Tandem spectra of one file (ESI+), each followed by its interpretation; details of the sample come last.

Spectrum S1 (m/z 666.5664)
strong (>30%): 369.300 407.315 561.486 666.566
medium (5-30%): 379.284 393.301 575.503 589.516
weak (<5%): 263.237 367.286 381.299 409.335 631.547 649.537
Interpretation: Neutral losses: C3H9NO2 to 575.503. Fragments: 561.486 C36H65O4+, 407.315 C25H43O4+. Ion C40H76NO6+, likely [M+NH4]+ of C40H72O6; structure open. Eluted at 8.3 min.

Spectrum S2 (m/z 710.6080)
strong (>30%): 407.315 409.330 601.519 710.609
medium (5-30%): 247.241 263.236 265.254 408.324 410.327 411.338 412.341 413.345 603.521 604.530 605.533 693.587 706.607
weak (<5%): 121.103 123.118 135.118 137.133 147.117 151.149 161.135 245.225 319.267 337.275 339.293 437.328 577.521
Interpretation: Formula candidates: C46H80NO4+ (82% of fragment height). Assuming C46H80NO4+: fragment formulas: 605.533 C42H69O2+, 601.519 C39H69O4+, 409.330 C25H45O4+, 407.315 C25H43O4+. Eluted at 8.6 min.

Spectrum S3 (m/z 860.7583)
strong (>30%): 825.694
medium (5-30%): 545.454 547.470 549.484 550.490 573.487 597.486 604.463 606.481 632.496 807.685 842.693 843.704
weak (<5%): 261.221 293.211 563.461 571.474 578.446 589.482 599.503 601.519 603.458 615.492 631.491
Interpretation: Tentative composition C49H103N3O6P+. This ion alone may not settle the call. Eluted at 8.7 min.

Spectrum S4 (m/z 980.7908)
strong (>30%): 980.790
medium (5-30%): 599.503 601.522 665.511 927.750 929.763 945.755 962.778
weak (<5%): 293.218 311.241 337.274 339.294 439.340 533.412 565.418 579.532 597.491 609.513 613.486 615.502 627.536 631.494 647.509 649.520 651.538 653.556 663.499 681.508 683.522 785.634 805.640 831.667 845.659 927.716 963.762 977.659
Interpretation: Neutral losses: H2O + NH3 to 945.755. Tentative composition C61H106NO8+. Eluted at 9.0 min.

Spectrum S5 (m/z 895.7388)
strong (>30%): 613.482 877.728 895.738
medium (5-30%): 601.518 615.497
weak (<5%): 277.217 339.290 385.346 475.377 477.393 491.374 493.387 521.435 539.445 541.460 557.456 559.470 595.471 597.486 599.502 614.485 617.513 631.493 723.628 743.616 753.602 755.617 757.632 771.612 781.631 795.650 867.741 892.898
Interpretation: Neutral losses: H2O to 877.728. Assigned ions: 877.728 C57H97O6+, 613.482 C39H65O5+. Tentative composition C57H99O7+. Eluted at 9.0 min.

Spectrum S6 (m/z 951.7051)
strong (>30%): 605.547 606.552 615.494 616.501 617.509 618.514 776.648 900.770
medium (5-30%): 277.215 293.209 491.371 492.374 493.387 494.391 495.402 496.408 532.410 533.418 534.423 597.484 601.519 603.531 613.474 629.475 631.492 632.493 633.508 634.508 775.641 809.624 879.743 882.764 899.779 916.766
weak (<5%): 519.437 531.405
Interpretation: Tentative composition C57H100KO8+. Eluted at 9.1 min.

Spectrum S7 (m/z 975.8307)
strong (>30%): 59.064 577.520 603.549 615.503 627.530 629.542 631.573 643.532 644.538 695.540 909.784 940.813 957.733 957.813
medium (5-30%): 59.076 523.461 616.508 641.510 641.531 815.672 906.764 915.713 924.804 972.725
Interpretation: Composition C59H111N2O8+; not identified further. This ion alone may not settle the call. Eluted at 9.6 min.

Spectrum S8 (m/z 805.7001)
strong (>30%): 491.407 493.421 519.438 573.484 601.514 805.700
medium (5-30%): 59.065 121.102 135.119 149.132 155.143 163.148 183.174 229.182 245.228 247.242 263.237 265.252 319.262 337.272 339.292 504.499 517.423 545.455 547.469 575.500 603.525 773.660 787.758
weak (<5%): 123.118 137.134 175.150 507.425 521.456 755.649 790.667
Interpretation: Low-mass fragments fit 163.148 C12H19+, 155.143 C10H19O+, 149.132 C11H17+. Eluted at 9.6 min.

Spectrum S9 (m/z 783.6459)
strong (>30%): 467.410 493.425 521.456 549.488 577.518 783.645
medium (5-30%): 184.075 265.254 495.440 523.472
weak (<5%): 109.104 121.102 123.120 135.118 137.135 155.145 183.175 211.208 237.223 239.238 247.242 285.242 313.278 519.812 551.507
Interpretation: Tentative composition C48H88NaO6+. Eluted at 9.8 min.

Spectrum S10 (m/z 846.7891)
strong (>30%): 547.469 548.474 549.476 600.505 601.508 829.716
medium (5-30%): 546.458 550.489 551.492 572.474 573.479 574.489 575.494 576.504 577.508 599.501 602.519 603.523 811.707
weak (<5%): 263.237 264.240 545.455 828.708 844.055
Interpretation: Tentative composition C54H104NO5+. This ion alone may not settle the call. Much of the strong signal is not assigned to this ion. Eluted at 9.9 min.

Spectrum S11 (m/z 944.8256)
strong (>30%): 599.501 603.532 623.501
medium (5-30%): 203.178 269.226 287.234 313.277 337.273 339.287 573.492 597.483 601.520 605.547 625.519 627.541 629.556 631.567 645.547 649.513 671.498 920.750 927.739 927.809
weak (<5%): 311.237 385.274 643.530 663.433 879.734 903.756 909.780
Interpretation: Composition C59H110NO7+; not identified further. This scan alone may not settle the call. Eluted at 10.0 min.

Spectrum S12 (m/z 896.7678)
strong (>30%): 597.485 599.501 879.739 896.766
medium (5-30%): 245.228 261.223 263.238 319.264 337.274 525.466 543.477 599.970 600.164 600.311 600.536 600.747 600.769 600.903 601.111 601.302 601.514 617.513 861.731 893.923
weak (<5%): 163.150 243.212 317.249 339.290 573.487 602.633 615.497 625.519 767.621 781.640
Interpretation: Neutral losses: H2O + NH3 to 861.731. Fragments: 861.731 C57H97O5+, 600.536 C39H70NO3+, 599.501 C39H67O4+, 597.485 C39H65O4+, 337.274 C21H37O3+, 263.238 C18H31O+. Composition C57H102NO6+; not identified further. Likely class: Glycerolipids. Eluted at 10.0 min.

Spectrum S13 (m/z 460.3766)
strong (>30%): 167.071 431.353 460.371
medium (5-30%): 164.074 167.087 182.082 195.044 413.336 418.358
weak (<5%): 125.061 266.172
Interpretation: Formula candidates: C29H50NO3+ (59% of fragment height). Top candidate: [M+H]+ of C29H49NO3. Assuming C29H50NO3+: fragment formulas: 431.353 C28H47O3+, 182.082 C9H12NO3+, 167.071 C9H11O3+. Eluted at 10.9 min.

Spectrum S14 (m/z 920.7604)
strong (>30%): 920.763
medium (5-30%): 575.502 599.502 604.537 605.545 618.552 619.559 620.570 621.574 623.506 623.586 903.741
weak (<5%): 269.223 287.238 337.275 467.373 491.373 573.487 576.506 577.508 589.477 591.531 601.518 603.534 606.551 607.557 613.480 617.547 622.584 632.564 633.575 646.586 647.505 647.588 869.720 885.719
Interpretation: Tentative composition C57H103NNaO6+. This ion alone may not settle the call. Eluted at 11.0 min.

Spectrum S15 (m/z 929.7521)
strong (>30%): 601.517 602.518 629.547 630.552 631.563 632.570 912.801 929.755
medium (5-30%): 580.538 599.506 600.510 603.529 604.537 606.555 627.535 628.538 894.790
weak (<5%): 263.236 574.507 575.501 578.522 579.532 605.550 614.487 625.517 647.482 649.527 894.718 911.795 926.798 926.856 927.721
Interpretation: Tentative composition C59H102NaO6+. Eluted at 11.1 min.

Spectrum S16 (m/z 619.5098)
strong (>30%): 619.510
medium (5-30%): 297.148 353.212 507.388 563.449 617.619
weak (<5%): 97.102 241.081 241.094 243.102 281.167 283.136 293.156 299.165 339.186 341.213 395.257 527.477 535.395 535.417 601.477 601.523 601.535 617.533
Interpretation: Neutral losses: C4H8 to 563.449. Low-mass fragments fit 97.102 C7H13+. Eluted at 11.2 min.

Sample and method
Study organism: Homo sapiens/Rattus norvegicus
Method: QTOF positive mode
Title: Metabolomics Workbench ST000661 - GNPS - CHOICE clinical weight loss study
